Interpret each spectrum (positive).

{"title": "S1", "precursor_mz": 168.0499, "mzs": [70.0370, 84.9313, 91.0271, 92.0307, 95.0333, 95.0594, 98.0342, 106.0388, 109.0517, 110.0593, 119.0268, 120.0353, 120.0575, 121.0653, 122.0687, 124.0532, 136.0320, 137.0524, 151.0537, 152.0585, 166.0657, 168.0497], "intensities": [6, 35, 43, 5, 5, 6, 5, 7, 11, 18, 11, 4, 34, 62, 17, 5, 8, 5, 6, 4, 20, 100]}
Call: Formula: undetermined. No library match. RT 18 s.

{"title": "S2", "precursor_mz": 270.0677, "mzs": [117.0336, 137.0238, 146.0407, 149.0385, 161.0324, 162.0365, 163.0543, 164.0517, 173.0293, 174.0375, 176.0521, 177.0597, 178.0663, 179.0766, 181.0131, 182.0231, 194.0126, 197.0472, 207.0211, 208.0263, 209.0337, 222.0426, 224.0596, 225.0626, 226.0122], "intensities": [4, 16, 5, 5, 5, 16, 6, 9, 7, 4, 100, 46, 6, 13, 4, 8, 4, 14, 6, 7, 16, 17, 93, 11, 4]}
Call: Reads as calcium adduct ion (CaC11H15N2O2Na+). Estimated probability 0.64. RT 19 s.

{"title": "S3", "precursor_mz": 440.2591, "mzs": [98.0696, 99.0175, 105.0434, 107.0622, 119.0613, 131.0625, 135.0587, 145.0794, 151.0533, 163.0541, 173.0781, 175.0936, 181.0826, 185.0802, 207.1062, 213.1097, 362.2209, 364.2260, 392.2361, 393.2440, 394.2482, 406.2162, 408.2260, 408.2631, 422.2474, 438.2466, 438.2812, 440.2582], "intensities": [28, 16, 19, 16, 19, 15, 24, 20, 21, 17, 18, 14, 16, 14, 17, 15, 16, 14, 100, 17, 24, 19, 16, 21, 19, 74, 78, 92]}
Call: Neutral losses: H2O to 422.2474. Formula: undetermined. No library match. RT 21 s.

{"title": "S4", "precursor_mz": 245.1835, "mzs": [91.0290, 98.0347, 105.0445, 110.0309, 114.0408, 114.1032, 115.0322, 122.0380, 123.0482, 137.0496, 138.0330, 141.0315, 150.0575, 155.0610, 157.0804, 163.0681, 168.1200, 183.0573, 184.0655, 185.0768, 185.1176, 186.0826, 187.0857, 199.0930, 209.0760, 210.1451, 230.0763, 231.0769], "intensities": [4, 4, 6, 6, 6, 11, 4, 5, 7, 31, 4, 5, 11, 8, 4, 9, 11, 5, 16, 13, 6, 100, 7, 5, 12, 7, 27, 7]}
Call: Formula: undetermined. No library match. RT 24 s.

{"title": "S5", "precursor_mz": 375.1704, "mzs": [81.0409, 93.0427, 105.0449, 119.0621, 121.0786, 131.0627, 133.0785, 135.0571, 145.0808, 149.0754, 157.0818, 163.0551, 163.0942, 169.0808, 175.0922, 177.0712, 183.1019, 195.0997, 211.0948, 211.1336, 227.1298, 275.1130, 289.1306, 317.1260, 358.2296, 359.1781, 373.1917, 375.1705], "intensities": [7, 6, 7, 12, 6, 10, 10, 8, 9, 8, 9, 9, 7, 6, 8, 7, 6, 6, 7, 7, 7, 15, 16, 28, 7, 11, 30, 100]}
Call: Small ions: 105.0449 C6H5N2+. Formula: undetermined. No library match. RT 42 s.

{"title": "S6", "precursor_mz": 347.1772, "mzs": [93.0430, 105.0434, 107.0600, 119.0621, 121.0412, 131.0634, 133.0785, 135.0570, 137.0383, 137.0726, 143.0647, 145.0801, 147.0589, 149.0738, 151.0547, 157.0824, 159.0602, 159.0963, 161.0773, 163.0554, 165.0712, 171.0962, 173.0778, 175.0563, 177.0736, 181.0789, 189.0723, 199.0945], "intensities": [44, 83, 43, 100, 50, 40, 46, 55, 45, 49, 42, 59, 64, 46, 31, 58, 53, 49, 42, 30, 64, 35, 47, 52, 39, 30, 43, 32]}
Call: Small ions: 151.0547 C12H7+, 107.0600 C6H7N2+. Formula: undetermined. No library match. RT 58 s.

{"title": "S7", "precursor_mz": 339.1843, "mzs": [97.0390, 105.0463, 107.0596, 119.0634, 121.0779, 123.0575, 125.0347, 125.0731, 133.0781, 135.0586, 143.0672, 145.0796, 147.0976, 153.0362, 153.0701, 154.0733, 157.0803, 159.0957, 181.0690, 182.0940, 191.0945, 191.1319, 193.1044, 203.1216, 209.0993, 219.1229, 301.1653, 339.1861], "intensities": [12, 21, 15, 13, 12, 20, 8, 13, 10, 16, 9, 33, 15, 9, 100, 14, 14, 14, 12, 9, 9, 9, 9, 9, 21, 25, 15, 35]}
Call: Small ions: 125.0347 C5H5N2O2+, 97.0390 C4H5N2O+. Formula: undetermined. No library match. RT 89 s.

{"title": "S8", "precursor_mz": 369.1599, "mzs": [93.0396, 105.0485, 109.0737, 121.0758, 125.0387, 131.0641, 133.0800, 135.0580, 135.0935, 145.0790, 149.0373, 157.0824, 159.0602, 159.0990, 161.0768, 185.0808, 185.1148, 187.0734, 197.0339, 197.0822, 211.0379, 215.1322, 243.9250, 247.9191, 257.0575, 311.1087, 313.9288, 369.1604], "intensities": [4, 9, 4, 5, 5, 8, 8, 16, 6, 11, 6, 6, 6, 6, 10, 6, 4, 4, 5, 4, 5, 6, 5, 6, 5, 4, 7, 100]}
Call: Tentative composition C16H25N4O4S+. RT 102 s.

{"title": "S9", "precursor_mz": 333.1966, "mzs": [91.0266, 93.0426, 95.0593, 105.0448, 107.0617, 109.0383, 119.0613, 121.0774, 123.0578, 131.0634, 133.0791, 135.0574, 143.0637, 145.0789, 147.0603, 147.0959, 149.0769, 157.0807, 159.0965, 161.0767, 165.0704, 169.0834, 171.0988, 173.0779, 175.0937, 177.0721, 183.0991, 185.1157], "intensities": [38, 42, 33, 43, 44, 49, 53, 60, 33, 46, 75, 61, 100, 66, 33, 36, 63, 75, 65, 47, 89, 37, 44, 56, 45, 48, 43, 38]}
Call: Small ions: 165.0704 C13H9+, 105.0448 C6H5N2+. Formula: undetermined. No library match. RT 164 s.

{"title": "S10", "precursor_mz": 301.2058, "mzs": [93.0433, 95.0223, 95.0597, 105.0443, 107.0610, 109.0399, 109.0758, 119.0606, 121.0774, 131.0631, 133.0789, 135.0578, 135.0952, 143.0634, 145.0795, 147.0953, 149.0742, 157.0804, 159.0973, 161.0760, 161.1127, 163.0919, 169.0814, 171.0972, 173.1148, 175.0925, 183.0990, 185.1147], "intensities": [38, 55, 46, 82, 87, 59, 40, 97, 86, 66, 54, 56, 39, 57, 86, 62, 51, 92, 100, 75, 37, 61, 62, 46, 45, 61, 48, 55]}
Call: Small ions: 109.0758 C6H9N2+. Formula: undetermined. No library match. RT 174 s.

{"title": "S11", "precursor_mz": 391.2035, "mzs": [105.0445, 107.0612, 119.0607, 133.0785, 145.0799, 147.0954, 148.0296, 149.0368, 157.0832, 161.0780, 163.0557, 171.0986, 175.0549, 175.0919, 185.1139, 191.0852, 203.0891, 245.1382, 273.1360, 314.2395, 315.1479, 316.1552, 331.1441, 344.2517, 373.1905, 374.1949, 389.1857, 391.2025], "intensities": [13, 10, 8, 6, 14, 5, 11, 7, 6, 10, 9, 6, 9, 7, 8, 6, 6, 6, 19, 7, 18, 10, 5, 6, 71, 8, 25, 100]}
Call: Small ions: 119.0607 C7H7N2+, 105.0445 C6H5N2+. Formula: undetermined. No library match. RT 176 s.

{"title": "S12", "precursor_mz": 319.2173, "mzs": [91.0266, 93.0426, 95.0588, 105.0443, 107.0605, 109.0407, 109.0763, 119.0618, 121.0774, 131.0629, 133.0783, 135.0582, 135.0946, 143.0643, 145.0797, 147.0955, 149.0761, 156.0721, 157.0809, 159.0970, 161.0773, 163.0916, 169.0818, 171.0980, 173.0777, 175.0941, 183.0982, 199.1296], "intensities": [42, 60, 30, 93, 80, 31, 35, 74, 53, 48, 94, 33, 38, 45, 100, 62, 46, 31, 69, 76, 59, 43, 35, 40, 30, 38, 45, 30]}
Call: Small ions: 109.0763 C6H9N2+, 107.0605 C6H7N2+, 105.0443 C6H5N2+. Formula: undetermined. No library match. RT 189 s.

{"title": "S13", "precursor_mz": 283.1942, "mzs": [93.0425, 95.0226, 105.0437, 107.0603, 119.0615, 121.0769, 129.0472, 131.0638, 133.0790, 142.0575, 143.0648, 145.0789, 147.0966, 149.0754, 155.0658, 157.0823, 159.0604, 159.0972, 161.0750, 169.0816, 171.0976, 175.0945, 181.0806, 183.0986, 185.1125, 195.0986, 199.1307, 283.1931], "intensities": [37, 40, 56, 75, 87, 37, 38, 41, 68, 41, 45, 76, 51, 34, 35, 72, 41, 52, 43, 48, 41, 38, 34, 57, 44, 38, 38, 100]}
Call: Small ions: 107.0603 C6H7N2+. Formula: undetermined. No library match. RT 202 s.

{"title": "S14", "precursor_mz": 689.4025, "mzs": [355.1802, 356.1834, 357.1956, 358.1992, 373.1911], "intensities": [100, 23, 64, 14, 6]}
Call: Ranked ion formulas (unconfirmed): C37H57N2O10+, score 0.19. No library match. RT 211 s.

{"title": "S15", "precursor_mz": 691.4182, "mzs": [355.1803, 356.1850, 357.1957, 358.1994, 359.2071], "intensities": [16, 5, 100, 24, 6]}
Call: Ranked ion formulas (unconfirmed): C37H59N2O10+, score 0.24. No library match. RT 219 s.

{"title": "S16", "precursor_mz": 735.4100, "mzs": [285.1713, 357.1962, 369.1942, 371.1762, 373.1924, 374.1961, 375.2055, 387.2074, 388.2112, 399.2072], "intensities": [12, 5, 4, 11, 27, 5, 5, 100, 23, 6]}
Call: Ranked ion formulas (unconfirmed): C35H63N2O12S+, score 0.13. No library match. RT 235 s.

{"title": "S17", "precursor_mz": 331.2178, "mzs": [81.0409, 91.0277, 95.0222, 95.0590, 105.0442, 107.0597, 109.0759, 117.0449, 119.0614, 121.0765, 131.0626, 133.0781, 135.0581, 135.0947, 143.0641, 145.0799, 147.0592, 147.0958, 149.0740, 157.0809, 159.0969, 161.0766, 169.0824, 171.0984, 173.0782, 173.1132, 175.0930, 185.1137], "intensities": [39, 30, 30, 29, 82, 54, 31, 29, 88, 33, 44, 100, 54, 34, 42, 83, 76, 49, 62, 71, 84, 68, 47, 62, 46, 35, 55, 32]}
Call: Small ions: 117.0449 C7H5N2+, 109.0759 C6H9N2+, 105.0442 C6H5N2+. Formula: undetermined. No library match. RT 272 s.

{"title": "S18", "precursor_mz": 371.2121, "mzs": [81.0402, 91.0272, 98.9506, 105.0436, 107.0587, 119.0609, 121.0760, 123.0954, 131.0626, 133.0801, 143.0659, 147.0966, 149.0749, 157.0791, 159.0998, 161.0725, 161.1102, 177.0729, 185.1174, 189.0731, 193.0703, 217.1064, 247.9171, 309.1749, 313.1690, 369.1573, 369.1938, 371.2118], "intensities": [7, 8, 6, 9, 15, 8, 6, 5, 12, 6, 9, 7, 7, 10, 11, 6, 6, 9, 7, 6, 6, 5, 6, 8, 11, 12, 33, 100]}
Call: Small ions: 119.0609 C7H7N2+. Formula: undetermined. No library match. RT 274 s.

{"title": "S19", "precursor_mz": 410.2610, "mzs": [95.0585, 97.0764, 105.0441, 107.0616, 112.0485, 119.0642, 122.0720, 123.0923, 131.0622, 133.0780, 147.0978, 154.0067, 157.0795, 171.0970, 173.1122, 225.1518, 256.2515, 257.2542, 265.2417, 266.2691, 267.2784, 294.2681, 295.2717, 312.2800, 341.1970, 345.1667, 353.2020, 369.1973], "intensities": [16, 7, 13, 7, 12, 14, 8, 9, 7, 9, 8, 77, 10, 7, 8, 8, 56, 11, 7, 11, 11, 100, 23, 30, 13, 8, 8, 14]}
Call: Small ions: 105.0441 C6H5N2+, 97.0764 C5H9N2+. Formula: undetermined. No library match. RT 298 s.

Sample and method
Species: Sarcophyton trocheliophorum
MS platform: maXis
Study design: Soft coral Sarcophyton colonies were collected at many reef sites and extracted for untargeted LC-MS/MS metabolomics. The design allows comparison of chemistry between two species and between genetic clades of S. glaucum.
Sample metadata: material: soft coral tissue, dried; latitude and longitude as deposited: 7.18 N, 134.36 E; method: C18 reverse phase, ESI positive, maXis; extract: dichloromethane-methanol (1:1)
Project: Sarcophyton coral samples from Palau
